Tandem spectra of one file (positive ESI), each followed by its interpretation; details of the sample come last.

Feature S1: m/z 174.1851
strong (>30%): 174.1852 [C10H24NO+ (precursor)] 83.0857 [C6H11+ (loss of C4H13NO)] 69.0702 [C5H9+ (loss of C5H15NO)] 55.0547 [C4H7+ (loss of C6H17NO)]
medium (5-30%): 97.1012 [C7H13+ (loss of C3H11NO)] 136.0618 118.0650 57.0704 [C4H9+ (loss of C6H15NO)] 156.1744 [C10H22N+ (loss of H2O)] 150.9657 79.0543 81.0701 [C6H9+ (loss of C4H15NO)]
weak (<5%): 156.1387 93.0699 70.0653 [C4H8N+ (loss of C6H16O)] 67.0546 [C5H7+ (loss of C5H17NO)] 95.0854 [C7H11+ (loss of C3H13NO)] 86.0602 117.0699 132.0890 71.0857 [C5H11+ (loss of C5H13NO)] 91.0544 123.9549 121.1012 146.0596 105.0697 132.9552 57.0339
ID: Ion C10H24NO+, likely [M+H]+ of C10H23NO; structure open. Elutes at 2.6 min.
Structure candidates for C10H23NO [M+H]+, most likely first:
  10-aminodecan-1-ol, NCCCCCCCCCCO 38%
  not listed 62%

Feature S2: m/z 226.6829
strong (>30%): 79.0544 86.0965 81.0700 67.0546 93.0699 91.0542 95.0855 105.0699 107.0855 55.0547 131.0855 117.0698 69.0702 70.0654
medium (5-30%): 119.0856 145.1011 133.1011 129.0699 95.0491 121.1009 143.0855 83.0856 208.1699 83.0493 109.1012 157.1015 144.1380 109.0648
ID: No annotation. Elutes at 2.7 min.

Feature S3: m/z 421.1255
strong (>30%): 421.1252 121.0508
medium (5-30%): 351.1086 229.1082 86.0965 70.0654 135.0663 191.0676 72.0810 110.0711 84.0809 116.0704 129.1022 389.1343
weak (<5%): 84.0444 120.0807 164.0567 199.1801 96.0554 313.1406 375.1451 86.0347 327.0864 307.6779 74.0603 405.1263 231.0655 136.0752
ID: Low-mass fragments fit 164.0567 C6H6N5O+, 135.0663 C6H7N4+, 129.1022 C6H13N2O+, 121.0508 C5H5N4+, 120.0807 C8H10N+, 116.0704 C5H10NO2+, 110.0711 C5H8N3+, 96.0554 C4H6N3+, 86.0965 C5H12N+, 84.0809 C5H10N+, 84.0444 C4H6NO+, 72.0810 C4H10N+, 70.0654 C4H8N+. Possible markers: 110.0711 (histidine immonium), 86.0965 (leucine or isoleucine immonium), 84.0809 (lysine or pipecolate immonium). Tentative formulas, best first: C20H17N6O5+ (90% of fragment height). Elutes at 2.7 min.

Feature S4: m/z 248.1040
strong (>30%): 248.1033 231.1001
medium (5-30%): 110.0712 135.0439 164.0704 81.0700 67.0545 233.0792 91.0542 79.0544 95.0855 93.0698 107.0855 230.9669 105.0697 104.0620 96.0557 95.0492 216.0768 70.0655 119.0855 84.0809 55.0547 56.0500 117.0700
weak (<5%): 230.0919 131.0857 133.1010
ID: Precursor loses CH4O to 216.0768, C2H8NO4P to 107.0855. Low-mass fragments fit 133.1010 C10H13+, 131.0857 C10H11+, 119.0855 C9H11+, 117.0700 C9H9+, 110.0712 C5H8N3+, 107.0855 C8H11+, 105.0697 C8H9+, 96.0557 C4H6N3+, 95.0855 C7H11+, 95.0492 C6H7O+, 93.0698 C7H9+, 91.0542 C7H7+, 84.0809 C5H10N+, 81.0700 C6H9+, 79.0544 C6H7+, 70.0655 C4H8N+, 67.0545 C5H7+, 55.0547 C4H7+. Possible markers: 110.0712 (histidine immonium), 91.0542 (benzyl or tropylium), 70.0655 (proline immonium). Elutes at 2.7 min.

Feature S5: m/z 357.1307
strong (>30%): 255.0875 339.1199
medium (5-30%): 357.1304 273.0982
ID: Precursor loses H2O to 339.1199. Elutes at 2.7 min.

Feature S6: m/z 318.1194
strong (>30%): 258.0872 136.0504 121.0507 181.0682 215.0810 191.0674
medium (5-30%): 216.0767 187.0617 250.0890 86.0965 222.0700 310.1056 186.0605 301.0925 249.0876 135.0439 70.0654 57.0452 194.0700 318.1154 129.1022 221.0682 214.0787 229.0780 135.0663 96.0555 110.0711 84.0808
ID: Precursor loses NH3 to 301.0925. Tentative formulas, best first: C14H16N5O4+ (68% of fragment height). If right, neutral C14H15N5O4, [M+H]+. Assuming C14H16N5O4+: fragment formulas: 301.0925 C14H13N4O4+, 258.0872 C13H12N3O3+, 249.0876 C12H13N2O4+, 216.0767 C11H10N3O2+, 215.0810 C12H11N2O2+, 187.0617 C9H7N4O+, 136.0504 C6H6N3O+, 135.0663 C6H7N4+, 135.0439 C8H7O2+, 121.0507 C5H5N4+, 110.0711 C5H8N3+, 96.0555 C4H6N3+, 84.0808 C5H10N+, 70.0654 C4H8N+, 57.0452 C2H5N2+. Elutes at 2.7 min.

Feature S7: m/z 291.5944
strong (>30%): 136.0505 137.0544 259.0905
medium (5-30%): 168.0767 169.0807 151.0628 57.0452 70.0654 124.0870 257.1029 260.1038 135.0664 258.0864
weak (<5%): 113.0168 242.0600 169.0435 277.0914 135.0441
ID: Low-mass fragments fit 70.0654 C4H8N+. Elutes at 2.7 min.

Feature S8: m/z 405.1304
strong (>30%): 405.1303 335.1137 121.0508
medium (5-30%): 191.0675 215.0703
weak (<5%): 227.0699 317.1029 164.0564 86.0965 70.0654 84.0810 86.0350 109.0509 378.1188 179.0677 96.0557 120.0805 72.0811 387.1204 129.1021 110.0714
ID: Tentative formulas, best first: C20H17N6O4+ (100% of fragment height). If right, neutral C20H16N6O4, [M+H]+. Assuming C20H17N6O4+: peaks explained: 335.1137 C18H15N4O3+, 317.1029 C18H13N4O2+, 227.0699 C14H11O3+, 215.0703 C13H11O3+, 191.0675 C7H7N6O+, 164.0564 C6H6N5O+, 121.0508 C5H5N4+, 109.0509 C4H5N4+, 70.0654 C4H8N+. Elutes at 2.7 min.

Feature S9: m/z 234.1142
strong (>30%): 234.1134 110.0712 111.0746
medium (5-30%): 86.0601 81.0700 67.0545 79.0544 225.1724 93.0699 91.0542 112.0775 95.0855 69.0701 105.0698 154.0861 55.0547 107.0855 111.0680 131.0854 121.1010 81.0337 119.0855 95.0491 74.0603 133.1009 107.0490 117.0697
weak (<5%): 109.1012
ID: Low-mass fragments fit 154.0861 C8H12NO2+, 133.1009 C10H13+, 131.0854 C10H11+, 121.1010 C9H13+, 119.0855 C9H11+, 117.0697 C9H9+, 109.1012 C8H13+, 107.0855 C8H11+, 107.0490 C7H7O+, 105.0698 C8H9+, 95.0855 C7H11+, 95.0491 C6H7O+, 93.0699 C7H9+, 91.0542 C7H7+, 86.0601 C4H8NO+, 81.0700 C6H9+, 81.0337 C5H5O+, 79.0544 C6H7+, 74.0603 C3H8NO+, 69.0701 C5H9+, 67.0545 C5H7+. Possible markers: 91.0542 (benzyl or tropylium). Elutes at 2.7 min.

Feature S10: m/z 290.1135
strong (>30%): 136.0505 [C6H6N3O+ (loss of C8H10O3)] 290.1130 [C14H16N3O4+ (precursor)] 258.0872 [C13H12N3O3+ (loss of CH4O)] 168.0766 [C7H10N3O2+ (loss of C7H6O2)]
ID: Ion C14H16N3O4+, likely [M+H]+ of C14H15N3O4; structure open. Elutes at 2.7 min.

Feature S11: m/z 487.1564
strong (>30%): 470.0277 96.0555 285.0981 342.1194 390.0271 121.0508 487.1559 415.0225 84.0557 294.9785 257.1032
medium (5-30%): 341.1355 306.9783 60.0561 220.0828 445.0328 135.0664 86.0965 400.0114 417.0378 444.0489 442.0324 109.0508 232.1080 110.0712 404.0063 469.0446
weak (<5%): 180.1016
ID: Low-mass fragments fit 135.0664 C6H7N4+, 121.0508 C5H5N4+, 110.0712 C5H8N3+, 109.0508 C4H5N4+, 96.0555 C4H6N3+, 86.0965 C5H12N+, 84.0557 C3H6N3+. Elutes at 2.7 min.

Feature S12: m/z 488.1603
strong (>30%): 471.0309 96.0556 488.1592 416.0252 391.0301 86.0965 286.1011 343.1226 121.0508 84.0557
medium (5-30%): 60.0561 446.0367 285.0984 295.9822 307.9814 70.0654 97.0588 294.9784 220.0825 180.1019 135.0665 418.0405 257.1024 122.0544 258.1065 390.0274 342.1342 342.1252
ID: Low-mass fragments fit 135.0665 C6H7N4+, 121.0508 C5H5N4+, 96.0556 C4H6N3+, 86.0965 C5H12N+, 84.0557 C3H6N3+, 70.0654 C4H8N+. Possible markers: 86.0965 (leucine or isoleucine immonium), 70.0654 (proline immonium). Elutes at 2.7 min.

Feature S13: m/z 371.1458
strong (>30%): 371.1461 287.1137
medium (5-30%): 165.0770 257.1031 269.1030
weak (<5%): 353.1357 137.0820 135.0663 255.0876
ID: Tentative formulas, best first: C17H27N2O3S2+ (83% of fragment height). If right, neutral C17H26N2O3S2, [M+H]+. Assuming C17H27N2O3S2+: fragment formulas: 353.1357 C17H25N2O2S2+, 287.1137 C14H23O2S2+, 269.1030 C14H21OS2+, 257.1031 C13H21OS2+, 165.0770 C7H17S2+. Elutes at 2.7 min.

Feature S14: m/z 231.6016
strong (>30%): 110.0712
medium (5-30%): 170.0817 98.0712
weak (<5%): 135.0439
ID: No confident match or formula. Elutes at 2.7 min.

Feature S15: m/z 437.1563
strong (>30%): 405.1304 [C20H17N6O4+ (loss of CH4O)] 335.1137 [C18H15N4O3+ (loss of C3H6N2O2)]
medium (5-30%): 121.0508 [C5H5N4+] 191.0674 [C7H7N6O+] 215.0701 [C13H11O3+] 300.1327 227.0701 [C14H11O3+] 317.1033 [C18H13N4O2+ (loss of C3H8N2O3)]
weak (<5%): 179.0674 [C6H7N6O+] 387.1198 [C20H15N6O3+ (loss of CH6O2)]
ID: Ion formula probably C21H21N6O5+. Elutes at 2.8 min.

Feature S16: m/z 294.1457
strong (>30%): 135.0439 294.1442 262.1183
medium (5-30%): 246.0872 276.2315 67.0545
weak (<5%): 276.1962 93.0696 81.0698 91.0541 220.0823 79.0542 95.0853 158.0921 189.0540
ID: Precursor loses CH4O to 262.1183. Low-mass fragments fit 67.0545 C5H7+. Elutes at 2.8 min.

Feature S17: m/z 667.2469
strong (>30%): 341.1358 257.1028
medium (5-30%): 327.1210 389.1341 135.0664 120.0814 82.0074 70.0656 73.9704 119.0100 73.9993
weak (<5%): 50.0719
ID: Low-mass fragments fit 135.0664 C6H7N4+, 70.0656 C4H8N+. Elutes at 2.8 min.

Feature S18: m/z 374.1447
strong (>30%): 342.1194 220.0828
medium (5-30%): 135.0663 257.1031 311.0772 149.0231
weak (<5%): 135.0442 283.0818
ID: Precursor loses CH4O to 342.1194. Low-mass fragments fit 135.0663 C6H7N4+. Tentative formulas, best first: C13H26N3NaO6P+ (86% of fragment height). Elutes at 2.8 min.

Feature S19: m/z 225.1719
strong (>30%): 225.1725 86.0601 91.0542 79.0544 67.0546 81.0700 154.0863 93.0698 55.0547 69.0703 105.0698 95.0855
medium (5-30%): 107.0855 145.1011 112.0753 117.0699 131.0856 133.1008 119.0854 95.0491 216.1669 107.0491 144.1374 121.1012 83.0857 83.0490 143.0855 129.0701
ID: Low-mass fragments fit 154.0863 C8H12NO2+, 112.0753 C6H10NO+, 86.0601 C4H8NO+. Elutes at 2.8 min.

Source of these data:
Source given for the study: environmental samples
Acquired on: Q Exactive
Run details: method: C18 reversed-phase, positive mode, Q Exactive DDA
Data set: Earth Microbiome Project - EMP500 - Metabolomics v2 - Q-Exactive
